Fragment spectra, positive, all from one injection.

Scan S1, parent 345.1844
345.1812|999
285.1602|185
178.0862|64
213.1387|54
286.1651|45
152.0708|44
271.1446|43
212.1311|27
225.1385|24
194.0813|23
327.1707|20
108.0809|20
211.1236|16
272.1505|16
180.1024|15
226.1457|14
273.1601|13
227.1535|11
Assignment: Tentatively CC1=NC(=Cc2[nH]c(C)c(CCC(=O)O)c2C)C(C)=C1CCC(=O)O (C19H24N2O4, [M+H]+). RT 1048 s.
Ranked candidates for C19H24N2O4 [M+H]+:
- CC1=NC(=Cc2[nH]c(C)c(CCC(=O)O)c2C)C(C)=C1CCC(=O)O, p=0.54
- CC1=NC(=Cc2[nH]c(C)c(CCC(=O)O)c2C)C(CCC(=O)O)=C1C (in silico), p=0.03
- other, p=0.43
Fragment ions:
- 345.1812: C19H25N2O4+ precursor
- 327.1707: C19H23N2O3+ loss of H2O
- 285.1602: C17H21N2O2+ loss of C2H4O2
- 273.1601: C16H21N2O2+ loss of C3H4O2
- 271.1446: C16H19N2O2+ loss of C3H6O2
- 227.1535: C15H19N2+
- 225.1385: C15H17N2+
- 213.1387: C14H17N2+
- 212.1311: C14H16N2+•
- 211.1236: C14H15N2+
- 194.0813: C10H12NO3+
- 180.1024: C10H14NO2+
- 178.0862: C10H12NO2+
- 152.0708: C8H10NO2+
- 108.0809: C7H10N+

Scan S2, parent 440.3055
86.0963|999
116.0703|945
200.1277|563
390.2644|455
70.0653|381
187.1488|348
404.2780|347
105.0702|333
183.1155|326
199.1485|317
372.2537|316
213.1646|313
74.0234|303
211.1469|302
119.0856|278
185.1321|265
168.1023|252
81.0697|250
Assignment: Best ion formula, uncertain: C24H42NO6+. RT 1022 s.
Fragment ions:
- 404.2780: C24H38NO4+ loss of 2 H2O
- 390.2644: C23H36NO4+ loss of CH6O2
- 372.2537: C23H34NO3+ loss of CH8O3
- 213.1646: C16H21+
- 211.1469: C16H19+
- 200.1277: C10H18NO3+
- 199.1485: C15H19+
- 187.1488: C14H19+
- 185.1321: C14H17+
- 168.1023: C9H14NO2+
- 119.0856: C9H11+
- 116.0703: C5H10NO2+
- 105.0702: C8H9+
- 86.0963: C5H12N+
- 81.0697: C6H9+
- 74.0234: C2H4NO2+
- 70.0653: C4H8N+

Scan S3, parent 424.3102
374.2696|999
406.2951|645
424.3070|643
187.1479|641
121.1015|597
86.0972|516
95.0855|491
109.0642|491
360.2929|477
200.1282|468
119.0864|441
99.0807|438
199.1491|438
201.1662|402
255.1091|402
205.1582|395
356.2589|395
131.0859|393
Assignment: Ion C24H42NO5+, likely [M+H]+ of C24H41NO5; structure open. RT 1029 s.
Fragment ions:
- 424.3070: C24H42NO5+ precursor
- 406.2951: C24H40NO4+ loss of H2O
- 374.2696: C23H36NO3+ loss of CH6O2
- 356.2589: C23H34NO2+ loss of CH8O3
- 255.1091: C12H17NO5+•
- 205.1582: C14H21O+
- 200.1282: C10H18NO3+
- 199.1491: C15H19+
- 187.1479: C14H19+
- 131.0859: C10H11+
- 121.1015: C9H13+
- 119.0864: C9H11+
- 109.0642: C7H9O+
- 99.0807: C6H11O+
- 95.0855: C7H11+
- 86.0972: C5H12N+

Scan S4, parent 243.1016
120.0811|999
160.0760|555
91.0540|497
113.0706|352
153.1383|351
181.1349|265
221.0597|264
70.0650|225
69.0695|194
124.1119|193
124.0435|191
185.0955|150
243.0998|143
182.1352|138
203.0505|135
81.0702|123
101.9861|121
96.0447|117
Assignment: Fragments with one fitting formula: 124.1119 C8H14N+, 120.0811 C8H10N+, 113.0706 C5H9N2O+, 91.0540 C7H7+, 81.0702 C6H9+, 70.0650 C4H8N+, 69.0695 C5H9+. Ranked ion formulas (unconfirmed): C11H11N6O+ 0.10. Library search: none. RT 1059 s.

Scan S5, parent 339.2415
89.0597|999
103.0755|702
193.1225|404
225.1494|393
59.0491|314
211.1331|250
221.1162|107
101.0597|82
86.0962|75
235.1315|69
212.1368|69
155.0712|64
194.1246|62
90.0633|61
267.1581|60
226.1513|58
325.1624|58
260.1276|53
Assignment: Fragments with one fitting formula: 89.0597 C4H9O2+, 86.0962 C5H12N+, 59.0491 C3H7O+. Ranked ion formulas (unconfirmed): C16H35O7+ 0.23; C17H31N4O3+ 0.15. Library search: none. RT 1063 s.

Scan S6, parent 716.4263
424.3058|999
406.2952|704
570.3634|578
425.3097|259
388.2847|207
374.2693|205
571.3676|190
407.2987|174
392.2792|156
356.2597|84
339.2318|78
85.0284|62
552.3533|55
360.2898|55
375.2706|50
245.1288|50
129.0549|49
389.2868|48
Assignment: Mass differences fit C6H10O4 to 570.3634. Fragments with one fitting formula: 85.0284 C4H5O2+. Ranked ion formulas (unconfirmed): C36H62NO13+ 0.26. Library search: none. RT 1071 s.

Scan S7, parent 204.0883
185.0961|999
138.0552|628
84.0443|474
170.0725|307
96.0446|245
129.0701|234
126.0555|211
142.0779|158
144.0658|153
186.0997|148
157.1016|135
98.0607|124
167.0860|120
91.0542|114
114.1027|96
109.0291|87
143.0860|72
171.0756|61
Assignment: Composition C8H14NO5+; not identified further. Some main peaks are unassigned, so the spectrum may be mixed. RT 1083 s.

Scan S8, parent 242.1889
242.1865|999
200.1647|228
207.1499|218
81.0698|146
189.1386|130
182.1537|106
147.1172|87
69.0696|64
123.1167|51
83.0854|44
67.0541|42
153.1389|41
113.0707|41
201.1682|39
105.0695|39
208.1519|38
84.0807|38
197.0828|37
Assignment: Mass differences fit H2O + NH3 to 207.1499. Ranked ion formulas (unconfirmed): C12H24N3O2+ 0.86. The first would be C12H23N3O2 as [M+H]+. Under C12H24N3O2+: peaks explained: 207.1499 C12H19N2O+, 200.1647 C11H22NO2+, 189.1386 C12H17N2+, 182.1537 C11H20NO+, 153.1389 C9H17N2+, 147.1172 C11H15+, 123.1167 C9H15+, 113.0707 C5H9N2O+, 105.0695 C8H9+, 84.0807 C5H10N+, 83.0854 C6H11+, 81.0698 C6H9+, 69.0696 C5H9+, 67.0541 C5H7+. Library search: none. RT 1051 s.

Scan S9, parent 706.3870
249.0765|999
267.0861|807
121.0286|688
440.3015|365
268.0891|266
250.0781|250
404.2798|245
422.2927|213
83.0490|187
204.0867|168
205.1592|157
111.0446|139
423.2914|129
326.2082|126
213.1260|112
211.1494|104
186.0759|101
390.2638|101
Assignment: Fragments with one fitting formula: 111.0446 C6H7O2+. Ranked ion formulas (unconfirmed): C37H56NO12+ 0.13. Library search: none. RT 1026 s.

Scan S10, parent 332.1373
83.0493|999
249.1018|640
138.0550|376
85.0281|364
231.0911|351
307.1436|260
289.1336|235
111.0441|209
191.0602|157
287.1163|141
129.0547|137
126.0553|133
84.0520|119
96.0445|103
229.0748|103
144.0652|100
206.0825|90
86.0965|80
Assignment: Mass differences fit C8H13NO5 to 129.0547. Fragments with one fitting formula: 144.0652 C6H10NO3+, 86.0965 C5H12N+, 85.0281 C4H5O2+. No confident formula. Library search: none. RT 1035 s.

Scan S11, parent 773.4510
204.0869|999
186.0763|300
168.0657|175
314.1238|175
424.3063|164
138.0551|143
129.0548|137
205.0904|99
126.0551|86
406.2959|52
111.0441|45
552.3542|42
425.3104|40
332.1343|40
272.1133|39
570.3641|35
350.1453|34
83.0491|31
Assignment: Ion C38H65N2O14+, likely [M+H]+ of C38H64N2O14; structure open. RT 1030 s.
Fragment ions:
- 552.3542: C30H50NO8+
- 424.3063: C24H42NO5+
- 406.2959: C24H40NO4+
- 314.1238: C14H20NO7+
- 204.0869: C8H14NO5+
- 186.0763: C8H12NO4+
- 168.0657: C8H10NO3+
- 138.0551: C7H8NO2+
- 129.0548: C6H9O3+
- 126.0551: C6H8NO2+
- 111.0441: C6H7O2+

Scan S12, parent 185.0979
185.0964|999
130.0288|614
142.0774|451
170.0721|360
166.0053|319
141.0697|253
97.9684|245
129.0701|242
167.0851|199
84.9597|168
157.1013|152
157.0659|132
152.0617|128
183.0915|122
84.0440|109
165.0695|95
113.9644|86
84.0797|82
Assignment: Mass differences fit H2O to 167.0851, CO to 157.1013, C2H4 to 157.0659. Fragments with one fitting formula: 157.1013 C12H13+, 141.0697 C11H9+, 129.0701 C10H9+. No confident formula. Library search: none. RT 1050 s.

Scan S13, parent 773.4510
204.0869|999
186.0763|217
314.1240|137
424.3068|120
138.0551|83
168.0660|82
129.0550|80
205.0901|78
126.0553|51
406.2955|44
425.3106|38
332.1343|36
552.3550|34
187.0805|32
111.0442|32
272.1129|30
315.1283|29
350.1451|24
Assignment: Ion C38H65N2O14+, likely [M+H]+ of C38H64N2O14; structure open. RT 1029 s.
Fragment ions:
- 424.3068: C24H42NO5+
- 406.2955: C24H40NO4+
- 314.1240: C14H20NO7+
- 204.0869: C8H14NO5+
- 186.0763: C8H12NO4+
- 168.0660: C8H10NO3+
- 138.0551: C7H8NO2+
- 129.0550: C6H9O3+
- 126.0553: C6H8NO2+

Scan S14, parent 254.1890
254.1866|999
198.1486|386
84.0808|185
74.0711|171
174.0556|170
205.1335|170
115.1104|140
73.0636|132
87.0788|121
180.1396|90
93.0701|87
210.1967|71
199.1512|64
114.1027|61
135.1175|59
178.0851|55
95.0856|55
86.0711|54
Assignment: Mass differences fit CO2 to 210.1967. Fragments with one fitting formula: 135.1175 C10H15+, 95.0856 C7H11+, 93.0701 C7H9+, 84.0808 C5H10N+. Ranked ion formulas (unconfirmed): C13H24N3O2+ 0.22. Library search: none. RT 1062 s.

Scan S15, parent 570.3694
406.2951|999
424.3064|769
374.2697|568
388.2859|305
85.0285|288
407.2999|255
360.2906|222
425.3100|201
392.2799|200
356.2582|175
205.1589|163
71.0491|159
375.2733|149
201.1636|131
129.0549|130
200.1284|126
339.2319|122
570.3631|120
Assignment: [M+H]+ of C30H51NO9; a weak lead is Brasilicardin C, COC(CC1C(C)=CCC2C1(C)CCC1C(C)(C)C(O)C(OC3OC(C)C(O)C(O)C3O)CC12C)C(N)C(=O)O or something close to it. RT 1033 s.
Fragment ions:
- 570.3631: C30H52NO9+ precursor
- 424.3064: C24H42NO5+
- 406.2951: C24H40NO4+
- 392.2799: C23H38NO4+
- 388.2859: C24H38NO3+
- 374.2697: C23H36NO3+
- 360.2906: C23H38NO2+
- 205.1589: C14H21O+
- 201.1636: C15H21+
- 200.1284: C10H18NO3+
- 129.0549: C6H9O3+
- 85.0285: C4H5O2+
- 71.0491: C4H7O+

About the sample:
Organism: Nocardia
Acquired on: maXis
Preparation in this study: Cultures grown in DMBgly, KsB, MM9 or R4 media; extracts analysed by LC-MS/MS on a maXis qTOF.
Medium: MM9
Strain: IFM0406
Title: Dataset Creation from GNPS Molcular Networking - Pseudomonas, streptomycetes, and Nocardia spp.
Keywords: paired omics, Pseudomonas, Nocardia, Streptomycetes
MassIVE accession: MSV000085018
